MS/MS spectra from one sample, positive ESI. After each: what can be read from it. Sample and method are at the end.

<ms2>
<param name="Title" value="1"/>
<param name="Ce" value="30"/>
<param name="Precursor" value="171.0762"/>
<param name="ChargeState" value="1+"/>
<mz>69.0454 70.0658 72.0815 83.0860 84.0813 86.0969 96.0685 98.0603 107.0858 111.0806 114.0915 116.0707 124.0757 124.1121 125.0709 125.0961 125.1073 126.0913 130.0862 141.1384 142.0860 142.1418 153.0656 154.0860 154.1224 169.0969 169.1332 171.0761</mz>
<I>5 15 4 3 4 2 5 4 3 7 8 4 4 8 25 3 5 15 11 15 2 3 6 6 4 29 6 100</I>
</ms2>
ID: Best ion formula, uncertain: C7H11N2O3+. This spectrum alone may not be enough to confirm it. Elutes at 143 s.

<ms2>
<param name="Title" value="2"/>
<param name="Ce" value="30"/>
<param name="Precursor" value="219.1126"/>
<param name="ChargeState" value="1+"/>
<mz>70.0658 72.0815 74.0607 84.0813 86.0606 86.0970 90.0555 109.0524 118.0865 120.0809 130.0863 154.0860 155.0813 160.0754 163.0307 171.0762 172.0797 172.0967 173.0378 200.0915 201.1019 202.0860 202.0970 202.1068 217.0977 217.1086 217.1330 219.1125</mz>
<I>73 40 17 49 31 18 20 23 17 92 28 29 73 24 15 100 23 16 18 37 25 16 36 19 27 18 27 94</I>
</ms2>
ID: Best ion formula, uncertain: C12H15N2O2+. The spectrum may be mixed. Elutes at 163 s.

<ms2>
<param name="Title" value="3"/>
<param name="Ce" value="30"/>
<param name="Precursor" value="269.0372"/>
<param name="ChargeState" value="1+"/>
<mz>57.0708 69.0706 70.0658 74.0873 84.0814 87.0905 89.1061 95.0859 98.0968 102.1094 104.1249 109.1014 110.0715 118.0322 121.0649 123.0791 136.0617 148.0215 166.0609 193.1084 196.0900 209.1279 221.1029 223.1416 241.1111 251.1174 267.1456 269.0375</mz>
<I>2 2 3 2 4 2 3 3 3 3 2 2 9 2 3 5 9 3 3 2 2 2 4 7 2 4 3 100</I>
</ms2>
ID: Small ions: 57.0708 C4H9+. Elutes at 166 s.

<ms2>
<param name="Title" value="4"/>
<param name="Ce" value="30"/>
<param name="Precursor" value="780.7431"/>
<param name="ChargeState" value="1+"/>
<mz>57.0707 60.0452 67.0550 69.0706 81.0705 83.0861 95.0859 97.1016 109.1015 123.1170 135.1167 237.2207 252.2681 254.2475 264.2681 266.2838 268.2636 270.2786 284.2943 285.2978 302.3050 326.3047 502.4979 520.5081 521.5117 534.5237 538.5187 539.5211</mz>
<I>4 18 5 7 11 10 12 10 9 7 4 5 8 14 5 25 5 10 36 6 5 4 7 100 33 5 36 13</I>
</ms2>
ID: [M+H]+ of C49H97NO5; a weak lead is CCCCCCCCCCCCCCCC(O)C(CO)NC(=O)CC(CCCCCCCCCCCCC)OC(=O)CCCCCCCCCCCCCC or something close to it. Elutes at 167 s.
Candidates for C49H97NO5 [M+H]+, with the chance of each: CCCCCCCCCCCCCCCC(O)C(CO)NC(=O)CC(CCCCCCCCCCCCC)OC(=O)CCCCCCCCCCCCCC: 41%; something else: 59%

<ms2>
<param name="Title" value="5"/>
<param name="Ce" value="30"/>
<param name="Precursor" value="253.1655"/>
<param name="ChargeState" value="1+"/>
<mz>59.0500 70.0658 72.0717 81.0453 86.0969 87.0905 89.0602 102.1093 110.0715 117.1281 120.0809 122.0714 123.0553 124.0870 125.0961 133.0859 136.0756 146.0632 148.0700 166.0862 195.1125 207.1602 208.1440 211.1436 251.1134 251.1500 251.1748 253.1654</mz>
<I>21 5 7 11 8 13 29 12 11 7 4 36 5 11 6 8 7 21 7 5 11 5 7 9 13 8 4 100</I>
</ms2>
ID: Losses from the precursor: CH3NO to 208.1440, CH2O2 to 207.1602. Small ions: 124.0870 C6H10N3+, 122.0714 C6H8N3+, 89.0602 C4H9O2+, 81.0453 C4H5N2+, 59.0500 C3H7O+. Often a marker: 89.0602 (polyethylene glycol unit); isomers are possible. Elutes at 139 s.

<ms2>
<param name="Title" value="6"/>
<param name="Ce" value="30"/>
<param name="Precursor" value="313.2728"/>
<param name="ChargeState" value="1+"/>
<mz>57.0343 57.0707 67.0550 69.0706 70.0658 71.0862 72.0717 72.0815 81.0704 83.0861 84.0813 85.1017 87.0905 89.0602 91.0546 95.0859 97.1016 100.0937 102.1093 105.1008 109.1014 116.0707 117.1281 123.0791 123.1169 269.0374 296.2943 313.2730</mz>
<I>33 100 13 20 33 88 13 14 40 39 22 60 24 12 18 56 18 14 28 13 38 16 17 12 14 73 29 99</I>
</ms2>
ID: Small ions: 95.0859 C7H11+, 85.1017 C6H13+, 81.0704 C6H9+, 71.0862 C5H11+, 57.0707 C4H9+. Elutes at 160 s.

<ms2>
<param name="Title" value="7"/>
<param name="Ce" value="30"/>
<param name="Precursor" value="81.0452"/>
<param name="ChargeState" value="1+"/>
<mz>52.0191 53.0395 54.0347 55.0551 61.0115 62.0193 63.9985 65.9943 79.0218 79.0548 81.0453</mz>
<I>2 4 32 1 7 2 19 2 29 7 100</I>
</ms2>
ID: Ion formula C4H5N2+; adduct and structure open. This scan alone may not settle the call. Elutes at 156 s.

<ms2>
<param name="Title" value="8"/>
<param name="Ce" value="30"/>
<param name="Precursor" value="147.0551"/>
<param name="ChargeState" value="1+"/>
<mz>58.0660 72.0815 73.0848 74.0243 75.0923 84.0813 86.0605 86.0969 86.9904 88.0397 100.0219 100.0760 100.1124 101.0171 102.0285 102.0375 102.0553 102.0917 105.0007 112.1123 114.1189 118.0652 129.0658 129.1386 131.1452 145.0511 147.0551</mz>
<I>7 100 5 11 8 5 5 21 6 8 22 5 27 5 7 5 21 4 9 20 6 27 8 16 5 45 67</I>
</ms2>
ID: Small ions: 84.0813 C5H10N+, 74.0243 C2H4NO2+, 72.0815 C4H10N+. The spectrum may be mixed. Elutes at 166 s.

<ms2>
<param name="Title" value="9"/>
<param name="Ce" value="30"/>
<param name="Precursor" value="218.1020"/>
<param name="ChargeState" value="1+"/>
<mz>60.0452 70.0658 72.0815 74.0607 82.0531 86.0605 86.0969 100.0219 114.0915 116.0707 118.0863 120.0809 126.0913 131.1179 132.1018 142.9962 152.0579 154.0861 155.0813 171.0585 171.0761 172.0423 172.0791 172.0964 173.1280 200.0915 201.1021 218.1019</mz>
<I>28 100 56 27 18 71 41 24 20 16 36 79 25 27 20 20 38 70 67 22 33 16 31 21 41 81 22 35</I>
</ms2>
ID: Likely formula C9H15NO5 ([M+H]+, ion C9H16NO5+). Elutes at 150 s.

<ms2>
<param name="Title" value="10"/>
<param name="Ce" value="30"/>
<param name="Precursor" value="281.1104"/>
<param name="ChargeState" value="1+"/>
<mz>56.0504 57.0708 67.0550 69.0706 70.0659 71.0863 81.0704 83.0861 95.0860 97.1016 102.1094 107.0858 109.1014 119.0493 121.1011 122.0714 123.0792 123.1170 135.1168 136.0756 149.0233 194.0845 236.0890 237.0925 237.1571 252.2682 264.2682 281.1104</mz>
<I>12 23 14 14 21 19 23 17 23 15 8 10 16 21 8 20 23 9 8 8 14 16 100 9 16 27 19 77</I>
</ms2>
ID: Likely formula C11H18N2O5 ([M+Na]+, ion C11H18N2NaO5+). Another ion of the same compound would help confirm this. Elutes at 163 s.

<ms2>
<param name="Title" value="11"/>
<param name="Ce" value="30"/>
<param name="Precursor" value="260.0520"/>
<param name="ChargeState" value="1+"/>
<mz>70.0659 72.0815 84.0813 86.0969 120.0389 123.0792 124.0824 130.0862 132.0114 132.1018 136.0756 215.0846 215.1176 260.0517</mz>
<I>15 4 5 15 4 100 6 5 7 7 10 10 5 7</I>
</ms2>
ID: Candidate ion formulas, none certain: C9H14N3O2S2+ (72% of fragment height). Small ions: 70.0659 C4H8N+. Elutes at 140 s.

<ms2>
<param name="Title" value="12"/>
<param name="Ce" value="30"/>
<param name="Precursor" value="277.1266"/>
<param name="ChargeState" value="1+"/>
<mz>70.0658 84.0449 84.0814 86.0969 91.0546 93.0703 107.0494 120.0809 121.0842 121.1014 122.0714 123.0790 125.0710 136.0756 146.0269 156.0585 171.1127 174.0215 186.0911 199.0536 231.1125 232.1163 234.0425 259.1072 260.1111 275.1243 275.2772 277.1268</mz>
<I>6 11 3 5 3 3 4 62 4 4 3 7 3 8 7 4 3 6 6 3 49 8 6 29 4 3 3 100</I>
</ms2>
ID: Ion formula C11H18N4NaO3+; adduct and structure open. Another ion of the same compound would help confirm this. Elutes at 184 s.

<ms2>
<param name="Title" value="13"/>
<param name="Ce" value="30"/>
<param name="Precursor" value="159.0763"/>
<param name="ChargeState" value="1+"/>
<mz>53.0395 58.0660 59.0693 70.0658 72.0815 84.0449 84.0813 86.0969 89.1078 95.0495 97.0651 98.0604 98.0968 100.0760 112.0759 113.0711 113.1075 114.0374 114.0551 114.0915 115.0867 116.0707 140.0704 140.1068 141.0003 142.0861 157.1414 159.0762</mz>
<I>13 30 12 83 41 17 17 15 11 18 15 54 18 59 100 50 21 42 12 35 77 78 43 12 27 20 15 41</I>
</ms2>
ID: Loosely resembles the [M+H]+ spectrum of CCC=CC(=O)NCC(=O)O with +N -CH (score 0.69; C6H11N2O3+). Losses from the precursor: HNCO to 116.0707, CO2 to 115.0867, CH2O2 to 113.0711. Small ions: 116.0707 C5H10NO2+, 115.0867 C5H11N2O+, 100.0760 C5H10NO+, 98.0604 C5H8NO+, 70.0658 C4H8N+. Often a marker: 70.0658 (proline immonium); isomers are possible. The spectrum may be mixed. Elutes at 149 s.

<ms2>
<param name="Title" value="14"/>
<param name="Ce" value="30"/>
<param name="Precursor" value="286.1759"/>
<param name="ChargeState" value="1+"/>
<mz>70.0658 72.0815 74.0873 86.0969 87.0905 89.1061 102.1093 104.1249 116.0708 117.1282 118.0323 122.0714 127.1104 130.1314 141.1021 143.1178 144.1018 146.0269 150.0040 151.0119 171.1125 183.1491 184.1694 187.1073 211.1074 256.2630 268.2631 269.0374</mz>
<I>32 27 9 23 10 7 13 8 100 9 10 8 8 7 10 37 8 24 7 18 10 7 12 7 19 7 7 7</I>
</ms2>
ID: Likely formula C13H23N3O4 ([M+H]+, ion C13H24N3O4+). Elutes at 140 s.
Candidates for C13H23N3O4 [M+H]+, with the chance of each: Val-Ala-Pro, CC(NC(=O)C(N)C(C)C)C(=O)N1CCCC1C(=O)O: 13%; Gly-Leu-Pro, CC(C)CC(NC(=O)CN)C(=O)N1CCCC1C(=O)O: 11%; CC(C)CC(N)C(=O)NCC(=O)N1CCCC1C(=O)O: 9%; Gly-Ile-Pro, CCC(C)C(NC(=O)CN)C(=O)N1CCCC1C(=O)O: 9%; Ile-Gly-Pro, CCC(C)C(N)C(=O)NCC(=O)N1CCCC1C(=O)O: 9%; something else: 49%

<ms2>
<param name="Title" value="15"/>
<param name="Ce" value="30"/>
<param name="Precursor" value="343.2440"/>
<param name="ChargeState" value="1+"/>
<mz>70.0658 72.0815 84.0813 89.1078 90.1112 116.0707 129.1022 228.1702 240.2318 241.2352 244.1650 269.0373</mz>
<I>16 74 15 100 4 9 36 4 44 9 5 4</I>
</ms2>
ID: Small ions: 116.0707 C5H10NO2+, 89.1078 C4H13N2+, 84.0813 C5H10N+, 72.0815 C4H10N+, 70.0658 C4H8N+. Often a marker: 84.0813 (lysine or pipecolate immonium), 70.0658 (proline immonium); isomers are possible. Elutes at 151 s.

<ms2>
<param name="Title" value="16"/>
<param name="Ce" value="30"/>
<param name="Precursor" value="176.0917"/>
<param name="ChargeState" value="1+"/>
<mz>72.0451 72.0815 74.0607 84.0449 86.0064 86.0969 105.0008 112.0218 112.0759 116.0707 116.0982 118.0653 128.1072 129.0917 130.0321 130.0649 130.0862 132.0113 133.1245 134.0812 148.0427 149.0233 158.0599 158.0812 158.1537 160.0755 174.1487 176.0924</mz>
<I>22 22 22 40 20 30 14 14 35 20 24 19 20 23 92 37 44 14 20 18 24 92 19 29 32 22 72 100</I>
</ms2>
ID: Best ion formula, uncertain: C7H14NO4+. The spectrum may be mixed. Elutes at 181 s.

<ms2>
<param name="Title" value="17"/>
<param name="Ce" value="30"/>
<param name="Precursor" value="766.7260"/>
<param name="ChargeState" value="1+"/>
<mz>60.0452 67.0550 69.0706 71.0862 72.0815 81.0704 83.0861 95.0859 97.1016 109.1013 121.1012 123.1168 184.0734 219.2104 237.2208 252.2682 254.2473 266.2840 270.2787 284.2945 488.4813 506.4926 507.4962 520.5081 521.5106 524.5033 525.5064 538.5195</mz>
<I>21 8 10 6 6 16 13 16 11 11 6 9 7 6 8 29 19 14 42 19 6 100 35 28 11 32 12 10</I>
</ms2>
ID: Likely formula C48H95NO5 ([M+H]+, ion C48H96NO5+). Class: Fatty Acyls. Elutes at 173 s.
Candidates for C48H95NO5 [M+H]+, with the chance of each: CCCCCCCCCCCCCCC(=O)OC(CCCCCCCCCCCCC)CC(=O)NC(CO)C(O)CCCCCCCCCCCCCC: 30%; CCCCCCCCCCCCCCC(=O)OCCCCCCCCCCCCCCCC(=O)NC(CO)C(O)CCCCCCCCCCCCCC: 5%; something else: 65%

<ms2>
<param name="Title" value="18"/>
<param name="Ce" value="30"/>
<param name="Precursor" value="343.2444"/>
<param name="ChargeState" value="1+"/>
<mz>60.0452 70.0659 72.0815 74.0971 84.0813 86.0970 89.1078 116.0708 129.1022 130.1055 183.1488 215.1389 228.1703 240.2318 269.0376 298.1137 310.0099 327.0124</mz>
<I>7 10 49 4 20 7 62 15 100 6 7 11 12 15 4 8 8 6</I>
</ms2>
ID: Candidate ion formulas, none certain: C15H31N6O3+ (83% of fragment height). Small ions: 116.0708 C5H10NO2+, 89.1078 C4H13N2+, 84.0813 C5H10N+, 72.0815 C4H10N+, 70.0659 C4H8N+. Often a marker: 84.0813 (lysine or pipecolate immonium); isomers are possible. Elutes at 184 s.

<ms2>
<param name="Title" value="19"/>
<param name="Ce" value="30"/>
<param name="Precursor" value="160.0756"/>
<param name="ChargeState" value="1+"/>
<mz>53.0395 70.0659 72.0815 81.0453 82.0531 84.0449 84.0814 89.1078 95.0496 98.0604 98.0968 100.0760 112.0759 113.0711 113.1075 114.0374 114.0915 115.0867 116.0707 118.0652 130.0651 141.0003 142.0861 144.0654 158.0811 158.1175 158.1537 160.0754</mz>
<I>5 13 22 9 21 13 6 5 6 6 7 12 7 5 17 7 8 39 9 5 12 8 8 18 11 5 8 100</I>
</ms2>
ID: Best ion formula, uncertain: C10H10NO+. This spectrum alone may not be enough to confirm it. Elutes at 178 s.

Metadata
Source: Mus musculus gut microbiota
Mass spectrometer: Thermo Q Exactive Orbitrap
Time: 24 h
Dose: 4 g/L
Method: HILIC positive mode
Material: culture medium of fecal microbiota
Treatment: 13C-cellulose
Sample metadata: matrix: Media
Data set: Analysis of metabolites in gut microbioal culture media and microbial cells
